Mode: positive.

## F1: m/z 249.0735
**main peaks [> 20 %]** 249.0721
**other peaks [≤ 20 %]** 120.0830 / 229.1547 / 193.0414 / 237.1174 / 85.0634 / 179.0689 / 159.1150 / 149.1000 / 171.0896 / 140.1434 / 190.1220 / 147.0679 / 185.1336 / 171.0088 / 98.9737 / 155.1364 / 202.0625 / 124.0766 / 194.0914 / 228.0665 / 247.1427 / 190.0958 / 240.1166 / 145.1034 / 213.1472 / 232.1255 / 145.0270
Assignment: Ion formula probably C11H14NaO5+. This ion alone may not settle the call. Eluted at 2.6 min.

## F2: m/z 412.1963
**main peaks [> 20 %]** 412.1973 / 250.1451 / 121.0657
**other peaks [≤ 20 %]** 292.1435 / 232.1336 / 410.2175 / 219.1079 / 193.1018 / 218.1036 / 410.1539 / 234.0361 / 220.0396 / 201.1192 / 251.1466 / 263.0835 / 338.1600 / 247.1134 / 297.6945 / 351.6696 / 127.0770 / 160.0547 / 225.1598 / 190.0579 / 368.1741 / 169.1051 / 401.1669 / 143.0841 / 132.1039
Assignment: Neutral losses: C6H10O5 to 250.1451, C6H12O6 to 232.1336. Low-mass fragments fit 127.0770 C7H11O2+. No formula scored well. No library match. Eluted at 2.7 min.

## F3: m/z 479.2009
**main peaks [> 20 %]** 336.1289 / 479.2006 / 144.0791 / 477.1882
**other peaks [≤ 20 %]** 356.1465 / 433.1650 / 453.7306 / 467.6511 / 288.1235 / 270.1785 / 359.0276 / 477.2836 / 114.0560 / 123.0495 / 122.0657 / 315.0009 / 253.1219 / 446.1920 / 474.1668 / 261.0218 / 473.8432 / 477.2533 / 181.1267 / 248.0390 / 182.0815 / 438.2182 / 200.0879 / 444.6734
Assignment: Low-mass fragments fit 114.0560 C5H8NO2+. No formula scored well. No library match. Eluted at 2.9 min.

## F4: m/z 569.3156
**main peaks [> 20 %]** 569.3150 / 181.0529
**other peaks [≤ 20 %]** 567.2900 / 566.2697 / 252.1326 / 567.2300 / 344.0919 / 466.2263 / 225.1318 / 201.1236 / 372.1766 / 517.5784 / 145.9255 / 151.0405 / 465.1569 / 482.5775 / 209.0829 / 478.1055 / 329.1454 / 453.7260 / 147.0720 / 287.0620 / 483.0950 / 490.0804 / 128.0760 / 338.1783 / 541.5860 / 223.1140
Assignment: Ion formula probably C24H50NaO13+. This ion alone may not settle the call. Eluted at 2.9 min.

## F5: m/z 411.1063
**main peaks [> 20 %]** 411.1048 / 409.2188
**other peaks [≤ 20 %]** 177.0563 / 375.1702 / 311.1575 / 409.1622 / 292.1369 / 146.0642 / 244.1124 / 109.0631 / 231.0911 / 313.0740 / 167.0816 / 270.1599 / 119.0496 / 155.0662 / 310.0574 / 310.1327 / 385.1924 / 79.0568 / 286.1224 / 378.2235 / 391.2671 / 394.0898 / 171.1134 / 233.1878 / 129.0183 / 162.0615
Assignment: Composition C20H20NaO8+; not identified further. This ion alone may not settle the call. Eluted at 3.8 min.

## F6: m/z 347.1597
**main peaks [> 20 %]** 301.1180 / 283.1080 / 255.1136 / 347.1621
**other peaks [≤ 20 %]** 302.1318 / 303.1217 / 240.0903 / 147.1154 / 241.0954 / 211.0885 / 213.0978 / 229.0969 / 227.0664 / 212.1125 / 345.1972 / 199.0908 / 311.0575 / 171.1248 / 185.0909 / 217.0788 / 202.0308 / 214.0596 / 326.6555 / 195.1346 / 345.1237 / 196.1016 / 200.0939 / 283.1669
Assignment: Ion formula probably C18H23N2O5+. The call may need more than this one scan. Estimated probability 0.58. Eluted at 4.0 min.
Peaks: 147.1154 C11H15+; 185.0909 C8H13N2O3+; 211.0885 C13H11N2O+; 227.0664 C9H11N2O5+; 229.0969 C13H13N2O2+; 241.0954 C14H13N2O2+; 255.1136 C15H15N2O2+ (C3H8O3 lost); 283.1080 C16H15N2O3+ (C2H8O2 lost); 301.1180 C16H17N2O4+ (C2H6O lost); 347.1621 C18H23N2O5+ precursor

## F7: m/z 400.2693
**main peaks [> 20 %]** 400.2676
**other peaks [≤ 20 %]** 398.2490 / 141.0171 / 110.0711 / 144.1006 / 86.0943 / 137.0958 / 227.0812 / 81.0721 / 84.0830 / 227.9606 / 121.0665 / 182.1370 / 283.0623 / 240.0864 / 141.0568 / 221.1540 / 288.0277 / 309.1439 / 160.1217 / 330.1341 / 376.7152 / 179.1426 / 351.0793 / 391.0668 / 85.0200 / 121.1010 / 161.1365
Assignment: Ion formula probably C21H38NO6+. The call may need more than this one scan. Eluted at 4.2 min.

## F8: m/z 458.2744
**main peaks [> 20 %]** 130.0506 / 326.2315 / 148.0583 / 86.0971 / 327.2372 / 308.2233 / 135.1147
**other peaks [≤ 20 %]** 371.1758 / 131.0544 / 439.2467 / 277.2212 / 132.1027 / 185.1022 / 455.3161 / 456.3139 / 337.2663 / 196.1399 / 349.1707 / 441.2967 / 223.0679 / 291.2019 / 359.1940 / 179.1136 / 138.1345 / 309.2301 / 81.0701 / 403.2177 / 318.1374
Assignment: Neutral losses: C5H8O4 to 326.2315. Low-mass fragments fit 86.0971 C5H12N+, 81.0701 C6H9+. Often a marker: 86.0971 (leucine or isoleucine immonium); isomers are possible. No formula scored well. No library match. Eluted at 4.5 min.

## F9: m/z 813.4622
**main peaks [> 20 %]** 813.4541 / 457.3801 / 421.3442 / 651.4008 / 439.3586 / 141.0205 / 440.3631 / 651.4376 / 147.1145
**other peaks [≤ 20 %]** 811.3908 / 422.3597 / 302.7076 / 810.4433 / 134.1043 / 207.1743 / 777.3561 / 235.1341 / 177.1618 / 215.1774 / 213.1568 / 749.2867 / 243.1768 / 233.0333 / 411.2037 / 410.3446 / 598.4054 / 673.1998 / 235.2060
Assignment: Ion formula probably C42H69O15+. Eluted at 4.7 min.

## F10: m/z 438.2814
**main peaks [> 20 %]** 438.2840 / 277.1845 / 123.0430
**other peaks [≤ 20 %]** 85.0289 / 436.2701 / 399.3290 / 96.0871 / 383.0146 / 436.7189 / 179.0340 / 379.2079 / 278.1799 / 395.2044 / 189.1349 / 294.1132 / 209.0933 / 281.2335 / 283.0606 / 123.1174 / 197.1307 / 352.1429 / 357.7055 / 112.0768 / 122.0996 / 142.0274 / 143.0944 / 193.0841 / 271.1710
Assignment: Ion formula probably C24H40NO6+. This scan alone may not settle the call. Eluted at 4.7 min.

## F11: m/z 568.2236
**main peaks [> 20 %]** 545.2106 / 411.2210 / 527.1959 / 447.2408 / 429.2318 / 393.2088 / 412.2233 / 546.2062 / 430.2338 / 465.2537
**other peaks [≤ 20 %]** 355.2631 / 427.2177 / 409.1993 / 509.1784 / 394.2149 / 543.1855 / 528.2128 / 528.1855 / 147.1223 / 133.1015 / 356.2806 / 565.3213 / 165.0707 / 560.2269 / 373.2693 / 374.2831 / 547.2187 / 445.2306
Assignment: Low-mass fragments fit 133.1015 C10H13+. No formula scored well. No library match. Eluted at 4.7 min.

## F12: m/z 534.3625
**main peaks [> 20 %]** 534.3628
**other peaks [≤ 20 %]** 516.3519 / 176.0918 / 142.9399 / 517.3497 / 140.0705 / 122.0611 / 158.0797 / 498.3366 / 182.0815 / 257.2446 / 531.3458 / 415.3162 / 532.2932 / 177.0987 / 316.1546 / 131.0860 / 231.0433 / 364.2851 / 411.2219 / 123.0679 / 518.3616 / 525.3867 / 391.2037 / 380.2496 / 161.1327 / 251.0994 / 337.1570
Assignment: Neutral losses: H2O to 516.3519. Low-mass fragments fit 161.1327 C12H17+, 131.0860 C10H11+. No formula scored well. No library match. Eluted at 4.8 min.

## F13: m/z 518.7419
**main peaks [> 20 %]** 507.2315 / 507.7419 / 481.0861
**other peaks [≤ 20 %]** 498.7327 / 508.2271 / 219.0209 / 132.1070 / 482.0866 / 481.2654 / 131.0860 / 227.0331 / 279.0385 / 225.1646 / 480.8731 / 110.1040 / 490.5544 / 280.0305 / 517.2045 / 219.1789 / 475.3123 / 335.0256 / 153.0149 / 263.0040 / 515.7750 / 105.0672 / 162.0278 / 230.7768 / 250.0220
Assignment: Neutral losses: HF to 498.7327. Low-mass fragments fit 131.0860 C10H11+. No formula scored well. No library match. Eluted at 4.9 min.

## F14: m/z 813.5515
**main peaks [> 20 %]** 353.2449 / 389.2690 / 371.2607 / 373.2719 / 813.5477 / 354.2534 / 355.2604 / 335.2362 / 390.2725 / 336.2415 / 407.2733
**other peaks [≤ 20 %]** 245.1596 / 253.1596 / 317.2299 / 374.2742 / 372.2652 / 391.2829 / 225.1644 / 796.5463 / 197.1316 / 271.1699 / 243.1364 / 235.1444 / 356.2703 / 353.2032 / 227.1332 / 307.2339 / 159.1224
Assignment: Ion formula probably C48H77O10+. Likely class: Steroids and steroid derivatives. Estimated probability 0.77. Eluted at 5.1 min.
Peaks: 197.1316 C15H17+; 225.1644 C17H21+; 243.1364 C16H19O2+; 253.1596 C18H21O+; 271.1699 C18H23O2+; 317.2299 C17H33O5+; 335.2362 C24H31O+; 353.2449 C24H33O2+; 355.2604 C24H35O2+; 371.2607 C24H35O3+; 373.2719 C24H37O3+; 389.2690 C24H37O4+; 391.2829 C24H39O4+; 407.2733 C31H35+; 813.5477 C48H77O10+ precursor

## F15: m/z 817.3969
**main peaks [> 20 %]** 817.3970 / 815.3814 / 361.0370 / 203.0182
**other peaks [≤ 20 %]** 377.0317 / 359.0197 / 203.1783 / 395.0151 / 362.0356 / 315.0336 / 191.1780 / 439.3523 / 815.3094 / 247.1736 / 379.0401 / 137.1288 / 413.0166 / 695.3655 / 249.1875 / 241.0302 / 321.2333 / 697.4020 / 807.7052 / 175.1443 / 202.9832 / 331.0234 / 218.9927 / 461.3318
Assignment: Composition C41H62NaO15+; not identified further. Likely class: Prenol lipids. Estimated probability 0.94. Eluted at 6.8 min.
Peaks: 249.1875 C16H25O2+; 817.3970 C41H62NaO15+ precursor

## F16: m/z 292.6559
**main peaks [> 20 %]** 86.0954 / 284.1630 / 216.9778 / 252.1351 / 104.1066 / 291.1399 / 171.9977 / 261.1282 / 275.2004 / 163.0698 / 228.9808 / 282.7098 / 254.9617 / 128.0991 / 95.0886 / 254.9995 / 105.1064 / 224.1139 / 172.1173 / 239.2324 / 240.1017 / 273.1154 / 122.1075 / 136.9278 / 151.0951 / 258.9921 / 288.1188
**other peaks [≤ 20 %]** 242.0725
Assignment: Low-mass fragments fit 86.0954 C5H12N+. Often a marker: 86.0954 (leucine or isoleucine immonium); isomers are possible. No formula scored well. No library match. Eluted at 7.6 min.

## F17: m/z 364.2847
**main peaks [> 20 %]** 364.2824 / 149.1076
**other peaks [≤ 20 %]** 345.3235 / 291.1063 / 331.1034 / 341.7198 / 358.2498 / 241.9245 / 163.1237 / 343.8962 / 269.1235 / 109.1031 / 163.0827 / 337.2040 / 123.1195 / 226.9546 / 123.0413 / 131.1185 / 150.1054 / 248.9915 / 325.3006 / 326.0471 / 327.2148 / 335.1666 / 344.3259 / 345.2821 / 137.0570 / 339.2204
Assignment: Ion formula probably C20H39NNaO3+. This ion alone may not settle the call. Eluted at 8.2 min.

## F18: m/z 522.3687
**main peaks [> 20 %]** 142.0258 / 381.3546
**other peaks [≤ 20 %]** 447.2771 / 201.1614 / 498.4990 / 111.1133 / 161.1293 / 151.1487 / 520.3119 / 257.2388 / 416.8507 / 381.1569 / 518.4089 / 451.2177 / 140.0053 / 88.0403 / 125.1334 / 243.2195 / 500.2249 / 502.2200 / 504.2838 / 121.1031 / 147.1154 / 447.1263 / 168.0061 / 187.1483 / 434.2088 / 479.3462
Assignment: Low-mass fragments fit 151.1487 C11H19+, 125.1334 C9H17+, 88.0403 C3H6NO2+. No formula scored well. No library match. Eluted at 8.9 min.

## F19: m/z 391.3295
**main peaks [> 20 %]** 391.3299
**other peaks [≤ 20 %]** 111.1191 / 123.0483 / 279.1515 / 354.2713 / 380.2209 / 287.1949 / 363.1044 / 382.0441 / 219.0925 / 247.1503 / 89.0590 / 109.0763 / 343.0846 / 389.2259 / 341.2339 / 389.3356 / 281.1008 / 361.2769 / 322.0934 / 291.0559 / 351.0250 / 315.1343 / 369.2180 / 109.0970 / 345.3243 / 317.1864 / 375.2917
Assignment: Ion formula probably C27H44Na+. This ion alone may not settle the call. Eluted at 8.9 min.

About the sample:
Species: Mus musculus
Acquired on: maXis
Sample: extract: ethanol-water (9:1); antibiotics: none; method: reverse phase C18, ESI positive, maXis Impact HD; time: 6 months; material: feces; health: NASH, HCC; treatment: normal chow diet; strain: C57Bl/6
Dataset: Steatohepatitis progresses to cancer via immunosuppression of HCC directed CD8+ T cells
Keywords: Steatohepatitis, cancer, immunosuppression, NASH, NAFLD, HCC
